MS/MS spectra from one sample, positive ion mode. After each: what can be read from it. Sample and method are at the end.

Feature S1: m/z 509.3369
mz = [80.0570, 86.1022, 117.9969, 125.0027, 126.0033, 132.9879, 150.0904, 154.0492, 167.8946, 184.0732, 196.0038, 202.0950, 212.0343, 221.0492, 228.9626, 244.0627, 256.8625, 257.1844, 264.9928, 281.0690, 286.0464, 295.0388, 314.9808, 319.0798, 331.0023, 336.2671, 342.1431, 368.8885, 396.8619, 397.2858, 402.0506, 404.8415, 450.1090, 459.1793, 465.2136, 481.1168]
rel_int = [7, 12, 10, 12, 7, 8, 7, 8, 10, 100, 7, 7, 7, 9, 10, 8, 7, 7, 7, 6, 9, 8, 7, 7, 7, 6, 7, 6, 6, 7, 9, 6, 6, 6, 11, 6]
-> Ion formula probably C24H50N2O7P+. A better scan would help confirm this. RT = 380 s.
Chance of each structure for C24H49N2O7P [M+H]+: CCCCCCCCCCCCCCCC(=O)NC(COP(=O)([O-])OCC[N+](C)(C)C)C(=O)O, p=24%; not listed, p=76%

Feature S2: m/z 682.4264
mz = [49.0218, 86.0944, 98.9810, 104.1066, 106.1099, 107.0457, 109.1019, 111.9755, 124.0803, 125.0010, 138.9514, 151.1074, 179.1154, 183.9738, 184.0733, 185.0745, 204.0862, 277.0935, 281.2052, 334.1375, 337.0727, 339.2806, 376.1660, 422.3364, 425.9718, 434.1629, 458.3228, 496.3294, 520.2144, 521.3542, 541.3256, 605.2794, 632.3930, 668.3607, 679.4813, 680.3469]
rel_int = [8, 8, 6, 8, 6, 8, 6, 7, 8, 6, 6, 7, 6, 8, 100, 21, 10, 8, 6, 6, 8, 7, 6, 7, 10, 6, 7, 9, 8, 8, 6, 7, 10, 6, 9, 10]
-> Small ions: 151.1074 C5H15N2O3+, 109.1019 C8H13+, 104.1066 C5H14NO+. RT = 428 s

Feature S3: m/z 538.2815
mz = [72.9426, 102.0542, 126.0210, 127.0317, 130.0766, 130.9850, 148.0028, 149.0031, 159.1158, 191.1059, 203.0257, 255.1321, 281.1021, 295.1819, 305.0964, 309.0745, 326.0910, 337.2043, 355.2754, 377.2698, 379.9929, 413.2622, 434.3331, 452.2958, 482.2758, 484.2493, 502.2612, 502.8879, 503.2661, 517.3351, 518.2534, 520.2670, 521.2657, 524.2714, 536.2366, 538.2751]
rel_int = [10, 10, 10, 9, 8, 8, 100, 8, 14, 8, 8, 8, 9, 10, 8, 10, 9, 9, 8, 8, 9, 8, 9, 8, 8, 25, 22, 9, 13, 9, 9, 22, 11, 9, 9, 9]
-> Precursor loses 2 H2O to 502.2612, 3 H2O to 484.2493. Likely formula C26H45NO7S ([M+Na]+, ion C26H45NNaO7S+). Likely class: Steroids and steroid derivatives. RT = 266 s

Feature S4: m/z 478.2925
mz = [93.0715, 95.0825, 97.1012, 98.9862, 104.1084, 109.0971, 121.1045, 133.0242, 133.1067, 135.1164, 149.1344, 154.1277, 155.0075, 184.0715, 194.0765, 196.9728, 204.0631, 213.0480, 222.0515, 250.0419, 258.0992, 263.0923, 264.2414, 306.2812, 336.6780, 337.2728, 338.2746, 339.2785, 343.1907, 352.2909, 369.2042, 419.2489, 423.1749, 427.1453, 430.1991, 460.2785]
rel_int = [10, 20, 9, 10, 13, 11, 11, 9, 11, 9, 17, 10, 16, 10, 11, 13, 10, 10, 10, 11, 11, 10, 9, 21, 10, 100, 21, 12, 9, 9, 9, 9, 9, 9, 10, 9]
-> Precursor loses C2H8NO4P to 337.2728. Fragment formulas: 369.2042 C16H34O7P+, 337.2728 C21H37O3+, 222.0515 C7H13NO5P+, 204.0631 C4H15NO6P+, 135.1164 C10H15+, 97.1012 C7H13+. Ion formula C23H45NO7P+; adduct and structure open. RT = 394 s

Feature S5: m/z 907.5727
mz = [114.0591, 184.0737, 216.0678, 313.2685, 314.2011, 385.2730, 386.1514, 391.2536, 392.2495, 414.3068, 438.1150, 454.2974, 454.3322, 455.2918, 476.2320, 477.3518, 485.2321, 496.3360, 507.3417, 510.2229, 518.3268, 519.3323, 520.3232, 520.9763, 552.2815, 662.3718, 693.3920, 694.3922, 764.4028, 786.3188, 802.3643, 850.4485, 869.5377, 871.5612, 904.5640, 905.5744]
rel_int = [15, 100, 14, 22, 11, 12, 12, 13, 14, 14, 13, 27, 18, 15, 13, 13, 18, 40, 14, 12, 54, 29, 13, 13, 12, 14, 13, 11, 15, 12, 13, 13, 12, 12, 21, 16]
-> Ion formula probably C42H89N2O14P2+. A better scan would help confirm this. RT = 407 s

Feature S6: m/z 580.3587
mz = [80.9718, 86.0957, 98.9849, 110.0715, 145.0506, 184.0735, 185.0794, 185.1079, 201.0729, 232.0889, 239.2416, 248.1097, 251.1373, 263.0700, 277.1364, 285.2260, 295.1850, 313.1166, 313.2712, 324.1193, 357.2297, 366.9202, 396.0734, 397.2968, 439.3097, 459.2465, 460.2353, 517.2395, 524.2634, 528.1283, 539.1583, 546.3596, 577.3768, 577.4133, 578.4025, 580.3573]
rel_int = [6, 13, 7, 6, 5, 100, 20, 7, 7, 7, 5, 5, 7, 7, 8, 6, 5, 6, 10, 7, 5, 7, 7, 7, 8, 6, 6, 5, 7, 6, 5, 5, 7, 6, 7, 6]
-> Ion formula probably C28H55NO9P+. Likely class: Glycerophospholipids. RT = 414 s

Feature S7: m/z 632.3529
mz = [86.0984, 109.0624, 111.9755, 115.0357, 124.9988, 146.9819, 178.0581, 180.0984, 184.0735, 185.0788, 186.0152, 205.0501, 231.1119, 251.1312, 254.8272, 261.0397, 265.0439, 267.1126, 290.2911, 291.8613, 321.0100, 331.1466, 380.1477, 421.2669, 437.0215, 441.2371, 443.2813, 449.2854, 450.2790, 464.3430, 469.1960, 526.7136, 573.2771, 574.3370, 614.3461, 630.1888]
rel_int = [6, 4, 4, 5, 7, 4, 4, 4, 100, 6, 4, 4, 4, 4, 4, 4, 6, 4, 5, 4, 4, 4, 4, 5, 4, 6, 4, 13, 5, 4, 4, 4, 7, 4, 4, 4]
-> Ion formula probably C29H56NNaO10P+. RT = 421 s

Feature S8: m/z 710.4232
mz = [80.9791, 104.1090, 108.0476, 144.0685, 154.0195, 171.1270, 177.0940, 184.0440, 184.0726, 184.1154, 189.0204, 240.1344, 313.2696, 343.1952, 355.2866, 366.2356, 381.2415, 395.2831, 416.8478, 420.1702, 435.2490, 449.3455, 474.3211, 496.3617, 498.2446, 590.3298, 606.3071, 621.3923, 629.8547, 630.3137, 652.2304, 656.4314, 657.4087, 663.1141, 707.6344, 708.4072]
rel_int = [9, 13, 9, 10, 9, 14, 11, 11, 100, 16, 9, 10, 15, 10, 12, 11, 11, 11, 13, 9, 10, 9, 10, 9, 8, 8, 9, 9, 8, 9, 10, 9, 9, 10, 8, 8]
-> Ion formula probably C34H65NO12P+. RT = 398 s

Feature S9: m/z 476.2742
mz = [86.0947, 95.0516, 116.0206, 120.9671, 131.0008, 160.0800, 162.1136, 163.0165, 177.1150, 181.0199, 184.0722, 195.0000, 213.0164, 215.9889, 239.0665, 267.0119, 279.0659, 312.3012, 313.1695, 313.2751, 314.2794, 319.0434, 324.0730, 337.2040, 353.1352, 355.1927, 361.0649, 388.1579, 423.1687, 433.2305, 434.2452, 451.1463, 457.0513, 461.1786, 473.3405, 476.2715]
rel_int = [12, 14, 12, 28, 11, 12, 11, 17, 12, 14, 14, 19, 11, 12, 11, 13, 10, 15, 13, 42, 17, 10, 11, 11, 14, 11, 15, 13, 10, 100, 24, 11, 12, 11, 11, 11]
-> Fragment formulas: 433.2305 C19H39NaO7P+, 313.2751 C19H37O3+. Probably LPE 16:0, C21H44NO7P, as [M+Na]+. RT = 406 s

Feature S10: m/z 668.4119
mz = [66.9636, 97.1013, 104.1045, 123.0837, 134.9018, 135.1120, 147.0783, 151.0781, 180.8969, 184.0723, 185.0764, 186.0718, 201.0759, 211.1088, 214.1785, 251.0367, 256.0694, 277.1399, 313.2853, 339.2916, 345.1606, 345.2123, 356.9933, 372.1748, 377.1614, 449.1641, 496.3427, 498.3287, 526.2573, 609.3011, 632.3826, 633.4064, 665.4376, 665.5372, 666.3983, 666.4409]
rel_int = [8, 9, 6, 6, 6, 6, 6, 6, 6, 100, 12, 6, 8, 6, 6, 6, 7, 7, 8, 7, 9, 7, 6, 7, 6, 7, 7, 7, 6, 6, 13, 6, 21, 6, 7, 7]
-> Small ions: 135.1120 C5H15N2O2+, 97.1013 C7H13+. RT = 407 s

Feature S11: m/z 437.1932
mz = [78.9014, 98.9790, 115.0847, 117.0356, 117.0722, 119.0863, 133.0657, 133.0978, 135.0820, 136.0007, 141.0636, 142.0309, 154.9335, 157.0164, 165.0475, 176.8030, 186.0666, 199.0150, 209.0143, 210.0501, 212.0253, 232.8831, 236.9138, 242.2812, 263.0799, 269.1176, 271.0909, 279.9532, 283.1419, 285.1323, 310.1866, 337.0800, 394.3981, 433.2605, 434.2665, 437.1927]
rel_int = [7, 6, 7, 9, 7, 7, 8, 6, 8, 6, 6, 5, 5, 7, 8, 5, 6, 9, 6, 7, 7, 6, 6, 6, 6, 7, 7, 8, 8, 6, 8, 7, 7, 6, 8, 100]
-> Ion formula probably C24H30NaO6+. A better scan would help confirm this. RT = 368 s

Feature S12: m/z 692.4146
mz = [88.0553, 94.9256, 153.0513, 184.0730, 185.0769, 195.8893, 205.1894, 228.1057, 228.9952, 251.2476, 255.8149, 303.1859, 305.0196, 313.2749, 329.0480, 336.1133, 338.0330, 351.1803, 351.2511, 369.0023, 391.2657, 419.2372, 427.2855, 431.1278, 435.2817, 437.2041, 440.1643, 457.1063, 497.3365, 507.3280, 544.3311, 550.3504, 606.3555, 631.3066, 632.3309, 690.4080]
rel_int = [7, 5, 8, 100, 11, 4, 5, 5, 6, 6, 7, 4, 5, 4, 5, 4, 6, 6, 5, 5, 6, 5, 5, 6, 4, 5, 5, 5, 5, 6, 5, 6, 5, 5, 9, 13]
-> Tentatively the lipid PC 26:3;O3 (C34H62NO11P, [M+H]+). A better scan would help confirm this. RT = 412 s

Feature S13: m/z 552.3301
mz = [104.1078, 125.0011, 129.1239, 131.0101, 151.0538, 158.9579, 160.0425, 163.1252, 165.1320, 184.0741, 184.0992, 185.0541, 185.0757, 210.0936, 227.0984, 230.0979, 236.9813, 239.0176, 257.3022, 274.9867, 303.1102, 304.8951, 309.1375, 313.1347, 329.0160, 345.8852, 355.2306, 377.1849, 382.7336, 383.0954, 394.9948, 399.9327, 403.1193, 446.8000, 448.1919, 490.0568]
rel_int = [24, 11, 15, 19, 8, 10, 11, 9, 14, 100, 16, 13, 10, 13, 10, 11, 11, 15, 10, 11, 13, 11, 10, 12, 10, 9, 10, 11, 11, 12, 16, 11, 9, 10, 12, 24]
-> Ion formula probably C26H51NO9P+. RT = 306 s

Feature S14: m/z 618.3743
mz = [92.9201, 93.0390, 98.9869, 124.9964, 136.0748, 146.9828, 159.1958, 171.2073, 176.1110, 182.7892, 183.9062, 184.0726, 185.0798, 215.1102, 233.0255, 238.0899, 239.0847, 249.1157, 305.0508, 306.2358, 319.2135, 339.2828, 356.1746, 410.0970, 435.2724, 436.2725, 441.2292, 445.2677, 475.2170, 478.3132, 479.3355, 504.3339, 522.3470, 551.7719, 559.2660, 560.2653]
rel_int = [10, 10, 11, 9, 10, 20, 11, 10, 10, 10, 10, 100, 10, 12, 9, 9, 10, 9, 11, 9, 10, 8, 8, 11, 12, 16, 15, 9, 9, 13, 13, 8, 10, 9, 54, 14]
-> Peaks explained: 479.3355 C28H47O6+, 435.2724 C25H39O6+, 136.0748 C8H10NO+. Ion formula probably C31H57NO9P+. RT = 418 s

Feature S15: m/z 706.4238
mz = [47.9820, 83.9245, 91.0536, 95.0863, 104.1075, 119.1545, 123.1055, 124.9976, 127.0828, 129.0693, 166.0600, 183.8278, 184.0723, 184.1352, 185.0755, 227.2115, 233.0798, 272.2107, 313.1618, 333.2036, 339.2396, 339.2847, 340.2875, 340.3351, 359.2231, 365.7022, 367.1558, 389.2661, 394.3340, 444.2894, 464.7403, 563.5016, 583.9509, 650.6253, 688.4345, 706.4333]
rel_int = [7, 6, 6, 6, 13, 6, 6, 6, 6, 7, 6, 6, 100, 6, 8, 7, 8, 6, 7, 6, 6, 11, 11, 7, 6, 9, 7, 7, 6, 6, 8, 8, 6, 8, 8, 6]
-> Small ions: 129.0693 C10H9+, 104.1075 C5H14NO+, 91.0536 C7H7+. RT = 415 s

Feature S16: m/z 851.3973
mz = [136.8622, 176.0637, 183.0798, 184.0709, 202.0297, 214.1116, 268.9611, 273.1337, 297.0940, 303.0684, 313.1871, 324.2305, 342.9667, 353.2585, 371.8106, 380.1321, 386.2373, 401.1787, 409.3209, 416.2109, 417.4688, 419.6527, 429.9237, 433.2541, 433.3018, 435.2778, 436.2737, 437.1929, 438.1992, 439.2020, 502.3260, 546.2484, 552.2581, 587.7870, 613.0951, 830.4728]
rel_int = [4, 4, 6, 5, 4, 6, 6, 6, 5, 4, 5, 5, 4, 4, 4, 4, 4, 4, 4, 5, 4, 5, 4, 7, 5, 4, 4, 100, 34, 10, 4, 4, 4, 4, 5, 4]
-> Ion formula probably C48H60NaO12+. A better scan would help confirm this. RT = 369 s

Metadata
Organism: Mus musculus
Acquired on: maXis
Preparation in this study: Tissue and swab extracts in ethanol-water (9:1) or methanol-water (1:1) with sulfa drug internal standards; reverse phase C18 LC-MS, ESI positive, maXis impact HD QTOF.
Run details: health: healthy; method: extraction ethanol-water (9:1); C18 positive ESI; extract: ethanol-water (9:1); sex: female; genotype: germ free
Project: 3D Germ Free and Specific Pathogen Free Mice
